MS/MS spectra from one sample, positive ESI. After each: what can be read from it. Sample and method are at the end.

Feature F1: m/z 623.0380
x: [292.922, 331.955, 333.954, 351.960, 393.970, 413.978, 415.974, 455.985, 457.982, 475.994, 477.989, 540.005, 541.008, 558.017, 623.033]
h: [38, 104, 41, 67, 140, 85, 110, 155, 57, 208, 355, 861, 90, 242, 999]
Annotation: Reads as inorganic or metal-containing ion. A better scan would help confirm this. Retention 0.0 min.

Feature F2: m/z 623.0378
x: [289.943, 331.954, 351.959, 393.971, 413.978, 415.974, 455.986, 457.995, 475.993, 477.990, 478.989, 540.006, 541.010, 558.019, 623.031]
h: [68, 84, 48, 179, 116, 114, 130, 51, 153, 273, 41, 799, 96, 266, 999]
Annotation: Reads as inorganic or metal-containing ion. A better scan would help confirm this. Retention 0.6 min.

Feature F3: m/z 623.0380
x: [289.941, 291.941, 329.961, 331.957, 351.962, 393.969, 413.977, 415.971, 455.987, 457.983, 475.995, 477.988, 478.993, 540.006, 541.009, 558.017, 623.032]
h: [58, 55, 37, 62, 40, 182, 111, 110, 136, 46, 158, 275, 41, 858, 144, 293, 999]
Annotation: Reads as inorganic or metal-containing ion. A better scan would help confirm this. Retention 1.7 min.

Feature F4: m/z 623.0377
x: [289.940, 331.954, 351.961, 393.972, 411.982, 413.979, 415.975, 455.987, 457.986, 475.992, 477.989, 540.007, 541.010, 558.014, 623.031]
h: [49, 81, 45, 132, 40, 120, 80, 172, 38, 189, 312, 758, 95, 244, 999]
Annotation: Reads as inorganic or metal-containing ion. A better scan would help confirm this. Retention 2.2 min.

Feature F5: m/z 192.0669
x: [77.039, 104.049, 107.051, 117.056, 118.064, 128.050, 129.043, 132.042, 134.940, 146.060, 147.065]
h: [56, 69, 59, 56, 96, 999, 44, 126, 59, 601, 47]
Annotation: Precursor loses C2H4O2 to 132.042. C10H10NO3+; most likely C10H9NO3 as [M+H]+. No structure assigned. A better scan would help confirm this. Retention 2.6 min.

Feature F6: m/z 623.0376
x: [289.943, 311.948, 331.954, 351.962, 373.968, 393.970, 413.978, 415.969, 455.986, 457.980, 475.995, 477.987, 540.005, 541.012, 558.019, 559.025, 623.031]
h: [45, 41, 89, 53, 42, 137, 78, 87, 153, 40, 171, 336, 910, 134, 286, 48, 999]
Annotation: Reads as inorganic or metal-containing ion. A better scan would help confirm this. Retention 2.7 min.

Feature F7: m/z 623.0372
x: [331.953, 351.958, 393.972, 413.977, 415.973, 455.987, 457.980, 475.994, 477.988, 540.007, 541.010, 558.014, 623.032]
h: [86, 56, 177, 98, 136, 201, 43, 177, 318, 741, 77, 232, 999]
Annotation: Reads as inorganic or metal-containing ion. A better scan would help confirm this. Retention 3.2 min.

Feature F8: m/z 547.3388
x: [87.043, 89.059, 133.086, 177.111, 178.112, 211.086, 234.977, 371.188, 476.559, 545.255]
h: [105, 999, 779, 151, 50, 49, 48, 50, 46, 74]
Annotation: Likely dodecaethylene glycol, OCCOCCOCCOCCOCCOCCOCCOCCOCCOCCOCCOCCO (C24H50O13, [M+H]+). Retention 3.3 min.
Candidates for C24H50O13 [M+H]+, with the chance of each: dodecaethylene glycol, OCCOCCOCCOCCOCCOCCOCCOCCOCCOCCOCCOCCO (0.83); something else (0.17)

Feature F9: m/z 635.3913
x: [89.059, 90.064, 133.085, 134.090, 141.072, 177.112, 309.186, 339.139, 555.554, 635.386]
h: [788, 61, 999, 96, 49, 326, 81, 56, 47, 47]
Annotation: Likely HO-PEG14-OH, OCCOCCOCCOCCOCCOCCOCCOCCOCCOCCOCCOCCOCCOCCO (C28H58O15, [M+H]+). Class: Organooxygen compounds. Retention 3.5 min.
Candidates for C28H58O15 [M+H]+, with the chance of each: HO-PEG14-OH, OCCOCCOCCOCCOCCOCCOCCOCCOCCOCCOCCOCCOCCOCCO (0.80); something else (0.20)

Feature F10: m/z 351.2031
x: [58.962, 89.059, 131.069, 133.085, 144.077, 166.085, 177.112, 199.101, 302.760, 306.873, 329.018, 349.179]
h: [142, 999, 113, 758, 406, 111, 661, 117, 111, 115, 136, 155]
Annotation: By mass alone: 133.085 C6H13O3+, 89.059 C4H9O2+. Often a marker: 133.085 (polyethylene glycol unit), 89.059 (polyethylene glycol unit); isomers are possible. Candidate ion formulas, none certain: C16H31O8+, score 0.18. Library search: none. Retention 3.5 min.

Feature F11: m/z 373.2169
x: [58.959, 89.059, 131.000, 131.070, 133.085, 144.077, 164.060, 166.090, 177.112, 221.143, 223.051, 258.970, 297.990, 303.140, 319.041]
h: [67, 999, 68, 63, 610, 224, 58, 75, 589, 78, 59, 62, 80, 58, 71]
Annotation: Likely magnesium adduct ion: MgC17H35NO4S+. Retention 3.6 min.

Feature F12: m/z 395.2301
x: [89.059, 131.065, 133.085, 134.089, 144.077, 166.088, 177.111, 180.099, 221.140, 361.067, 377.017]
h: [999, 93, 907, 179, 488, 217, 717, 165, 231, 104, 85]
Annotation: Likely magnesium adduct ion: MgC18H33N3O5+. Retention 3.7 min.

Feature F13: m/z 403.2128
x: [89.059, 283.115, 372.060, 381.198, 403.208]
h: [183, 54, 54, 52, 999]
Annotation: Ion formula probably C21H32NaO6+. Retention 3.7 min.

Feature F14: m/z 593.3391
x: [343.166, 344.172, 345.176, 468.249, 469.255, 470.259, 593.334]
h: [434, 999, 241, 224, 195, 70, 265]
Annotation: C33H45N4O6+; most likely C33H44N4O6 as [M+H]+. No structure assigned. Class: Tetrapyrroles and derivatives. Retention 4.1 min.
Candidates for C33H44N4O6 [M+H]+, with the chance of each: CCC1=C(C)C(=O)NC1CC1=NC(=Cc2[nH]c(CC3NC(=O)C(CC)C3C)c(C)c2CCC(=O)O)C(CCC(=O)O)=C1C (in silico) (0.12); CCC=C(C)C(Cc1[nH]c(C=C2N=C(CC3NC(=O)C(C)=C3CC)C(C)=C2CCC(=O)O)c(CCC(=O)O)c1C)NC=O (0.04); something else (0.84)

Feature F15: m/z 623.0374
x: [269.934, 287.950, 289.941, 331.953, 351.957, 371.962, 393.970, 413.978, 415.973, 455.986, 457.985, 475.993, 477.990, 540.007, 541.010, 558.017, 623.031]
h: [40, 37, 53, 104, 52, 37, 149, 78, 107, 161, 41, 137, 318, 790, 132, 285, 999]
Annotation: Reads as inorganic or metal-containing ion. A better scan would help confirm this. Retention 4.3 min.

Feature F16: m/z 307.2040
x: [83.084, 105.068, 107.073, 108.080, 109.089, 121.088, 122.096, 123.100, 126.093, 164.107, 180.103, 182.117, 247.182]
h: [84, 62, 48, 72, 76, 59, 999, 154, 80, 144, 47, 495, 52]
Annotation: Ion formula probably C17H27N2O3+. Retention 4.4 min.

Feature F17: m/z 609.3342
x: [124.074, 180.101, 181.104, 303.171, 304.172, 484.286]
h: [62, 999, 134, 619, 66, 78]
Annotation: C33H45N4O7+; most likely C33H44N4O7 as [M+H]+. No structure assigned. Class: Tetrapyrroles and derivatives. Retention 4.5 min.
Candidates for C33H44N4O7 [M+H]+, with the chance of each: CCC1=C(C)C(Cc2[nH]c(Cc3[nH]c(CC4NC(=O)C(C)=C4CCO)c(C)c3CCC(=O)O)c(CCC(=O)O)c2C)NC1=O (0.30); CC=C1C(=O)NC(Cc2[nH]c(Cc3[nH]c(=CC4NC(=O)C(C)C4CC)c(=CO)c3CCC(=O)O)c(CCC(=O)O)c2C)C1C (0.04); CCC1C(=O)NC(Cc2[nH]c(Cc3[nH]c(C=C4NC(=O)C(C)C4CC)c(C)c3CCC(=O)O)c(CCC(=O)O)c2C)C1=CO (0.04); something else (0.62)

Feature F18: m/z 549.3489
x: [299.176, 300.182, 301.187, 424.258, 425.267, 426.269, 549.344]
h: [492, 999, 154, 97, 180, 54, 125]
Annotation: C32H45N4O4+; most likely C32H44N4O4 as [M+H]+. No structure assigned. A better scan would help confirm this. Retention 4.6 min.

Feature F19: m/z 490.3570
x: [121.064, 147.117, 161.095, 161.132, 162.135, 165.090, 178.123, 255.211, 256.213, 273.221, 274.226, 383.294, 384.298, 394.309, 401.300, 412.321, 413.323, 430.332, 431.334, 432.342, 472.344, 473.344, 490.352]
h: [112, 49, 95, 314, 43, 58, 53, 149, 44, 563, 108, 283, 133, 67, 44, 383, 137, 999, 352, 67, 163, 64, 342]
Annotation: Ion formula probably C29H48NO5+. A better scan would help confirm this. Retention 4.6 min.

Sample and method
Source: Homo sapiens
MS platform: maXis
Preparation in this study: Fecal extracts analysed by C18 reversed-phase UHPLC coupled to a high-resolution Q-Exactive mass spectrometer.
Clinical group: healthy
Material: feces
Title: IBD Severity Part 2 Human Samples
